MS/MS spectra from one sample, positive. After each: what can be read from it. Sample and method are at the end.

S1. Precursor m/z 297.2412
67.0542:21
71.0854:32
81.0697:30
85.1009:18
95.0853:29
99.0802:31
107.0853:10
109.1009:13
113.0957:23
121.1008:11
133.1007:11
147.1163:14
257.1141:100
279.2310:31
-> Ion formula C18H33O3+; adduct and structure open. Confidence 1.00. Observed at 346 s.
Assigned peaks: m/z 67.0542 C5H7+; m/z 71.0854 C5H11+; m/z 81.0697 C6H9+; m/z 85.1009 C6H13+; m/z 95.0853 C7H11+; m/z 99.0802 C6H11O+; m/z 107.0853 C8H11+; m/z 109.1009 C8H13+; m/z 113.0957 C7H13O+; m/z 121.1008 C9H13+; m/z 133.1007 C10H13+; m/z 147.1163 C11H15+; m/z 279.2310 C18H31O2+ (loss of H2O)

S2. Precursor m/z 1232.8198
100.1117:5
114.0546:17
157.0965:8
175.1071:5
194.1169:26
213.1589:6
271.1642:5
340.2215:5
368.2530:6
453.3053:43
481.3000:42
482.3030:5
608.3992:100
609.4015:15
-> C62H110N11O14+; most likely C31H53N5O7 as [2M+NH4]+. No structure assigned. Likely class: Peptidomimetics. This ion alone may not settle the call. Confidence 0.92. Observed at 347 s.
Assigned peaks: m/z 100.1117 C6H14N+; m/z 114.0546 C5H8NO2+; m/z 157.0965 C7H13N2O2+; m/z 175.1071 C7H15N2O3+; m/z 194.1169 C11H16NO2+; m/z 213.1589 C11H21N2O2+; m/z 271.1642 C13H23N2O4+; m/z 340.2215 C17H30N3O4+; m/z 368.2530 C19H34N3O4+

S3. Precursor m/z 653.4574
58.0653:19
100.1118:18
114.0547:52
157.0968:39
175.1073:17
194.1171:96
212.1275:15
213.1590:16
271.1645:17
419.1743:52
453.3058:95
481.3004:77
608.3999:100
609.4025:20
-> Ion formula probably C33H61N6O7+. Confidence 0.55. Observed at 347 s.
Assigned peaks: m/z 58.0653 C3H8N+; m/z 100.1118 C6H14N+; m/z 114.0547 C5H8NO2+; m/z 157.0968 C7H13N2O2+; m/z 175.1073 C7H15N2O3+; m/z 194.1171 C11H16NO2+; m/z 212.1275 C11H18NO3+; m/z 213.1590 C11H21N2O2+; m/z 271.1645 C13H23N2O4+; m/z 453.3058 C23H41N4O5+; m/z 481.3004 C24H41N4O6+; m/z 608.3999 C31H54N5O7+ (loss of C2H7N)

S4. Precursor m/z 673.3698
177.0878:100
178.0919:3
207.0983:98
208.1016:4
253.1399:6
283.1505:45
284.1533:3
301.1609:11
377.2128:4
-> Ranked ion formulas (unconfirmed): C39H54NaO8+ (score 0.31, explains 92%). Observed at 348 s.

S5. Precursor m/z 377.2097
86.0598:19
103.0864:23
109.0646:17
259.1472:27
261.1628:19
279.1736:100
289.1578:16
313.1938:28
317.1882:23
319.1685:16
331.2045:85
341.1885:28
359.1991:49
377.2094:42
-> C25H29O3+; most likely C25H28O3 as [M+H]+. No structure assigned. Confidence 0.76. Observed at 348 s.
Assigned peaks: m/z 109.0646 C7H9O+; m/z 259.1472 C20H19+; m/z 261.1628 C20H21+; m/z 279.1736 C20H23O+ (loss of C5H6O2); m/z 289.1578 C21H21O+ (loss of C4H8O2); m/z 313.1938 C24H25+ (loss of CH2O2 + H2O); m/z 317.1882 C23H25O+ (loss of C2H4O2); m/z 319.1685 C22H23O2+ (loss of C3H6O); m/z 331.2045 C24H27O+ (loss of CH2O2); m/z 341.1885 C25H25O+ (loss of 2 H2O); m/z 359.1991 C25H27O2+ (loss of H2O); m/z 377.2094 C25H29O3+ (precursor)

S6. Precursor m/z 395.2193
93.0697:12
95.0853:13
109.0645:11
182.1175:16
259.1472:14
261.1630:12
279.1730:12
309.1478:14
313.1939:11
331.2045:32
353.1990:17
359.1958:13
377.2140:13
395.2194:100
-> C25H31O4+; most likely C25H30O4 as [M+H]+. No structure assigned. Confidence 0.80. Observed at 349 s.
Assigned peaks: m/z 93.0697 C7H9+; m/z 95.0853 C7H11+; m/z 109.0645 C7H9O+; m/z 259.1472 C20H19+; m/z 261.1630 C20H21+; m/z 279.1730 C20H23O+; m/z 309.1478 C20H21O3+ (loss of C5H10O); m/z 313.1939 C24H25+ (loss of CH6O4); m/z 331.2045 C24H27O+ (loss of CH2O2 + H2O); m/z 395.2194 C25H31O4+ (precursor)
Ranked candidates for C25H30O4 [M+H]+: Curvulaide A, CC(=O)Cc1c(C)cc2c(c1C=C(C)C=C(C)C=CC(=O)O)C(C)C(=O)C(C)C2, p=0.12; not listed, p=0.88

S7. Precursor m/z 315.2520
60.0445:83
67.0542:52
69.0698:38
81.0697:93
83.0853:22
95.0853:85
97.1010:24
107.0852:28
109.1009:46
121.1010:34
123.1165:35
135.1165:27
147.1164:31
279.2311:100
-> Tentatively the lipid FA 18:1;O2 (C18H34O4, [M+H]+). Confidence 0.58. Observed at 351 s.
Assigned peaks: m/z 67.0542 C5H7+; m/z 69.0698 C5H9+; m/z 81.0697 C6H9+; m/z 83.0853 C6H11+; m/z 95.0853 C7H11+; m/z 97.1010 C7H13+; m/z 107.0852 C8H11+; m/z 109.1009 C8H13+; m/z 121.1010 C9H13+; m/z 123.1165 C9H15+; m/z 135.1165 C10H15+; m/z 147.1164 C11H15+; m/z 279.2311 C18H31O2+ (loss of 2 H2O)

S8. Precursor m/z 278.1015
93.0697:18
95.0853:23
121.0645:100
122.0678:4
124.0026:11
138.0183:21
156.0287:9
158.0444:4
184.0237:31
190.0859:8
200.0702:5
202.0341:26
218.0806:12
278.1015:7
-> [M+H]+ of C14H15NO5, probably MCA17-1, CC=CC=CC=CC(O)=C1C(=O)NC(CC(=O)O)C1=O. Confidence 0.74. Observed at 353 s.
Assigned peaks: m/z 93.0697 C7H9+ from *C=CC=CC=CC; m/z 95.0853 C7H11+ from *C=CC=CC=CC; m/z 121.0645 C8H9O+; m/z 138.0183 C6H4NO3+; m/z 156.0287 C6H6NO4+; m/z 184.0237 C7H6NO5+ from *C(O)=C1C(=O)NC(CC(=O)O)C1=O; m/z 190.0859 C11H12NO2+ (loss of C3H4O3); m/z 200.0702 C12H10NO2+ (loss of C2H6O3); m/z 218.0806 C12H12NO3+ from *C1NC(=O)C(=C(O)C=CC=CC=CC)C1=O; m/z 278.1015 C14H16NO5+ (precursor)
Ranked candidates for C14H15NO5 [M+H]+: MCA17-1, CC=CC=CC=CC(O)=C1C(=O)NC(CC(=O)O)C1=O, p=0.74; not listed, p=0.26

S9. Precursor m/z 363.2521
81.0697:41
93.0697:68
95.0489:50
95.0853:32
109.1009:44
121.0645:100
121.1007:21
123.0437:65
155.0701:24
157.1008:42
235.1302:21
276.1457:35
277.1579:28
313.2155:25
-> C22H35O4+; most likely C22H34O4 as [M+H]+. No structure assigned. Likely class: Prenol lipids. Confidence 0.85. Observed at 353 s.
Assigned peaks: m/z 81.0697 C6H9+; m/z 93.0697 C7H9+; m/z 95.0489 C6H7O+; m/z 95.0853 C7H11+; m/z 109.1009 C8H13+; m/z 121.0645 C8H9O+; m/z 121.1007 C9H13+; m/z 123.0437 C7H7O2+; m/z 155.0701 C8H11O3+; m/z 157.1008 C12H13+; m/z 313.2155 C21H29O2+ (loss of CH6O2)

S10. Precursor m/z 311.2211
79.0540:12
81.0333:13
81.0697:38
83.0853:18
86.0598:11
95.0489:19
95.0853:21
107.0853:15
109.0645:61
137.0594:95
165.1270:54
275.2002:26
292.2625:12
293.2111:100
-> C18H31O4+; most likely C18H30O4 as [M+H]+. No structure assigned. Confidence 0.86. Observed at 355 s.
Assigned peaks: m/z 79.0540 C6H7+; m/z 81.0333 C5H5O+; m/z 81.0697 C6H9+; m/z 83.0853 C6H11+; m/z 95.0489 C6H7O+; m/z 95.0853 C7H11+; m/z 107.0853 C8H11+; m/z 109.0645 C7H9O+; m/z 137.0594 C8H9O2+; m/z 165.1270 C11H17O+; m/z 275.2002 C18H27O2+ (loss of 2 H2O); m/z 293.2111 C18H29O3+ (loss of H2O)

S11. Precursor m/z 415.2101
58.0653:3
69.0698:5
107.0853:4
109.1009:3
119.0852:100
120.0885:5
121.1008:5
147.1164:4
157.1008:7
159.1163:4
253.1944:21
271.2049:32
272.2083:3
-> Ion formula probably C24H31O6+. Confidence 0.81. Observed at 355 s.
Assigned peaks: m/z 69.0698 C5H9+; m/z 119.0852 C9H11+; m/z 121.1008 C9H13+; m/z 147.1164 C11H15+; m/z 157.1008 C12H13+; m/z 159.1163 C12H15+; m/z 253.1944 C19H25+; m/z 271.2049 C19H27O+

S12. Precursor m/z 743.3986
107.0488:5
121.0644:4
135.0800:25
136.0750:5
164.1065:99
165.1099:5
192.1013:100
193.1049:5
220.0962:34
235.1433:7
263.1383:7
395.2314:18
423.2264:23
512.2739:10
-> Ion formula probably C42H55N4O8+. Confidence 0.78. Observed at 356 s.
Assigned peaks: m/z 107.0488 C7H7O+; m/z 121.0644 C8H9O+; m/z 135.0800 C9H11O+; m/z 136.0750 C8H10NO+; m/z 164.1065 C10H14NO+; m/z 192.1013 C11H14NO2+; m/z 220.0962 C12H14NO3+; m/z 235.1433 C13H19N2O2+; m/z 263.1383 C14H19N2O3+; m/z 395.2314 C24H31N2O3+; m/z 423.2264 C25H31N2O4+; m/z 512.2739 C28H38N3O6+

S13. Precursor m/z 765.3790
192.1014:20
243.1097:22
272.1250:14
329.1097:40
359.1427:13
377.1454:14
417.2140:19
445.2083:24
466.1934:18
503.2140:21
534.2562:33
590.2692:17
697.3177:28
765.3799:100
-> Ion formula probably C42H54N4NaO8+. This ion alone may not settle the call. Confidence 0.73. Observed at 356 s.
Assigned peaks: m/z 192.1014 C11H14NO2+; m/z 243.1097 C12H16N2NaO2+; m/z 272.1250 C14H19NNaO3+; m/z 329.1097 C15H18N2NaO5+; m/z 417.2140 C24H30N2NaO3+; m/z 466.1934 C23H29N3NaO6+; m/z 534.2562 C28H37N3NaO6+; m/z 697.3177 C37H46N4NaO8+ (loss of C5H8); m/z 765.3799 C42H54N4NaO8+ (precursor)

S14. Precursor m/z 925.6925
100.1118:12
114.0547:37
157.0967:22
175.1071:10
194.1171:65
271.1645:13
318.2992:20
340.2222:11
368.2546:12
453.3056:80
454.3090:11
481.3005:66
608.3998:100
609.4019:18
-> Small ions: 157.0967 C7H13N2O2+, 114.0547 C5H8NO2+, 100.1118 C6H14N+. Observed at 357 s.

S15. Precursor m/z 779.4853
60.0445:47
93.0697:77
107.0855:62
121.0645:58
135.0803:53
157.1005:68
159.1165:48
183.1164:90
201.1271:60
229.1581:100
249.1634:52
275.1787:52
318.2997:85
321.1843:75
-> Small ions: 159.1165 C12H15+, 157.1005 C12H13+, 135.0803 C9H11O+, 121.0645 C8H9O+, 107.0855 C8H11+, 93.0697 C7H9+, 60.0445 C2H6NO+. Observed at 359 s.

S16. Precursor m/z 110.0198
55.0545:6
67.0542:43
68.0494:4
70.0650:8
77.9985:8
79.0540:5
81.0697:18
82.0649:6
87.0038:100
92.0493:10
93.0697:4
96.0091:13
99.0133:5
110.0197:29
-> Unassigned. Observed at 360 s.

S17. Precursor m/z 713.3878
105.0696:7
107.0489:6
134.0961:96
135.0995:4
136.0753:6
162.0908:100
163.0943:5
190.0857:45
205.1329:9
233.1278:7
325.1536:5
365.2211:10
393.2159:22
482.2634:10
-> Ion formula probably C41H53N4O7+. Confidence 0.56. Observed at 360 s.
Assigned peaks: m/z 105.0696 C8H9+; m/z 107.0489 C7H7O+; m/z 134.0961 C9H12N+; m/z 136.0753 C8H10NO+; m/z 162.0908 C10H12NO+; m/z 190.0857 C11H12NO2+; m/z 205.1329 C12H17N2O+; m/z 233.1278 C13H17N2O2+; m/z 325.1536 C19H21N2O3+; m/z 365.2211 C23H29N2O2+; m/z 393.2159 C24H29N2O3+; m/z 482.2634 C27H36N3O5+

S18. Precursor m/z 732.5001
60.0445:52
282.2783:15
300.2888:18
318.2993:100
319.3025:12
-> Ranked ion formulas (unconfirmed): C42H70NO9+ (score 0.11, explains 80%); C40H71NNaO9+ (score 0.10, explains 87%). Small ions: 60.0445 C2H6NO+. Observed at 360 s.

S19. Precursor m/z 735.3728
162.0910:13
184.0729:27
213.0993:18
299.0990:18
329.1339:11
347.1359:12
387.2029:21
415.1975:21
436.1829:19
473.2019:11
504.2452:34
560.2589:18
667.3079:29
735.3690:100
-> Unknown. Observed at 361 s.

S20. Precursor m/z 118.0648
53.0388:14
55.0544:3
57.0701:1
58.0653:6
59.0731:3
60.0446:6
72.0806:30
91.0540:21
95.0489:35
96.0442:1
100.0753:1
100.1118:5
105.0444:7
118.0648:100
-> Ion formula probably C8H8N+. Observed at 362 s.

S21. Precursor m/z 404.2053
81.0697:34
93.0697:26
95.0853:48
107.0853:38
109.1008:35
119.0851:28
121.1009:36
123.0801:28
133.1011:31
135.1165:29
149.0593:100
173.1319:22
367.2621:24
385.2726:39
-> Ion formula probably C22H30NO6+. Confidence 0.59. Observed at 362 s.
Assigned peaks: m/z 81.0697 C6H9+; m/z 93.0697 C7H9+; m/z 95.0853 C7H11+; m/z 107.0853 C8H11+; m/z 109.1008 C8H13+; m/z 119.0851 C9H11+; m/z 121.1009 C9H13+; m/z 123.0801 C8H11O+; m/z 133.1011 C10H13+; m/z 135.1165 C10H15+; m/z 149.0593 C9H9O2+; m/z 173.1319 C13H17+

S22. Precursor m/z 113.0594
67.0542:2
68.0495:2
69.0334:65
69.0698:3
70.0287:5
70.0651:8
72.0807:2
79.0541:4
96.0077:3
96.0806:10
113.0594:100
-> Small ions: 79.0541 C6H7+, 70.0287 C3H4NO+, 69.0698 C5H9+, 69.0334 C4H5O+. Observed at 363 s.

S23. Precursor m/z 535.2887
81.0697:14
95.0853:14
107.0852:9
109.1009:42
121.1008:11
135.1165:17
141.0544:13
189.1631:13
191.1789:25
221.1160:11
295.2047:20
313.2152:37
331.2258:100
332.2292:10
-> C29H43O9+; most likely C29H42O9 as [M+H]+. No structure assigned. Confidence 0.87. Observed at 363 s.
Assigned peaks: m/z 81.0697 C6H9+; m/z 95.0853 C7H11+; m/z 107.0852 C8H11+; m/z 109.1009 C8H13+; m/z 121.1008 C9H13+; m/z 135.1165 C10H15+; m/z 141.0544 C7H9O3+; m/z 189.1631 C14H21+; m/z 191.1789 C14H23+; m/z 221.1160 C13H17O3+; m/z 295.2047 C21H27O+; m/z 313.2152 C21H29O2+; m/z 331.2258 C21H31O3+

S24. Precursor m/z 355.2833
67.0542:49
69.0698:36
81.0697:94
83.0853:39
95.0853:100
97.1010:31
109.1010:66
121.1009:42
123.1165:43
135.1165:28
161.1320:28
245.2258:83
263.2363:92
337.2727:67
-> C21H39O4+; most likely C21H38O4 as [M+H]+. No structure assigned. Confidence 0.97. Observed at 364 s.
Assigned peaks: m/z 67.0542 C5H7+; m/z 69.0698 C5H9+; m/z 81.0697 C6H9+; m/z 83.0853 C6H11+; m/z 95.0853 C7H11+; m/z 97.1010 C7H13+; m/z 109.1010 C8H13+; m/z 121.1009 C9H13+; m/z 123.1165 C9H15+; m/z 135.1165 C10H15+; m/z 161.1320 C12H17+; m/z 245.2258 C18H29+; m/z 263.2363 C18H31O+ (loss of C3H8O3); m/z 337.2727 C21H37O3+ (loss of H2O)

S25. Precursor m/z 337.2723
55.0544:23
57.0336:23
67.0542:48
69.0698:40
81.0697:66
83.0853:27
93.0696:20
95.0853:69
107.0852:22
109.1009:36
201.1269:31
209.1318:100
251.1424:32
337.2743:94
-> Ion formula C21H37O3+; adduct and structure open. Confidence 0.98. Observed at 365 s.
Assigned peaks: m/z 55.0544 C4H7+; m/z 57.0336 C3H5O+; m/z 67.0542 C5H7+; m/z 69.0698 C5H9+; m/z 81.0697 C6H9+; m/z 83.0853 C6H11+; m/z 93.0696 C7H9+; m/z 95.0853 C7H11+; m/z 107.0852 C8H11+; m/z 109.1009 C8H13+; m/z 337.2743 C21H37O3+ (precursor)

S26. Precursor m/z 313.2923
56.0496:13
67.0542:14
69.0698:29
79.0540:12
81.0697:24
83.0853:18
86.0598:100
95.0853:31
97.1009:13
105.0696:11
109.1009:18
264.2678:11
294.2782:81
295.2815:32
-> Ion formula probably C19H38NO2+. The selected precursor is its M+1 isotope peak. Confidence 0.79. Observed at 365 s.

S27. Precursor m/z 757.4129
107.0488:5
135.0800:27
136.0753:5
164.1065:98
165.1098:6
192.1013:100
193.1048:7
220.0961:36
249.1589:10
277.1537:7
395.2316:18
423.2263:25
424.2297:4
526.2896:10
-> Small ions: 164.1065 C10H14NO+, 136.0753 C8H10NO+, 135.0800 C9H11O+. Observed at 365 s.

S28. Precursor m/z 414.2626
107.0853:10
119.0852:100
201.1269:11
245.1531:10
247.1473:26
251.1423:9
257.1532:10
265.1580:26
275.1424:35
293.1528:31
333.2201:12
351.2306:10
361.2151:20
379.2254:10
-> Ion formula probably C25H36NO4+. This ion alone may not settle the call. Confidence 0.86. Observed at 365 s.
Assigned peaks: m/z 107.0853 C8H11+; m/z 119.0852 C9H11+; m/z 201.1269 C14H17O+; m/z 245.1531 C16H21O2+; m/z 251.1423 C18H19O+; m/z 257.1532 C17H21O2+; m/z 265.1580 C19H21O+; m/z 333.2201 C24H29O+ (loss of CH7NO3); m/z 351.2306 C24H31O2+ (loss of CH5NO2); m/z 361.2151 C25H29O2+ (loss of 2 H2O + NH3); m/z 379.2254 C25H31O3+ (loss of H2O + NH3)

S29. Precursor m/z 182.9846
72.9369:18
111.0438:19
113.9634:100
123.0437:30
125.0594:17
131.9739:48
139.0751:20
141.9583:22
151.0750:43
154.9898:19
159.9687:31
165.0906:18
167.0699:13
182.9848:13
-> Probably not a sample metabolite as such: iron adduct ion, FeC5H7N2O2+. This scan alone may not settle the call. Confidence 0.78. Observed at 366 s.

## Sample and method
Sample origin: Alternaria
Mass spectrometer: Q Exactive
This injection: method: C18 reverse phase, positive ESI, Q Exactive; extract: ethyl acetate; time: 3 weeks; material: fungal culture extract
Title: Chemical and Genetic Fungal Diversity
Keywords: LCMS, ALTERNARIA
MassIVE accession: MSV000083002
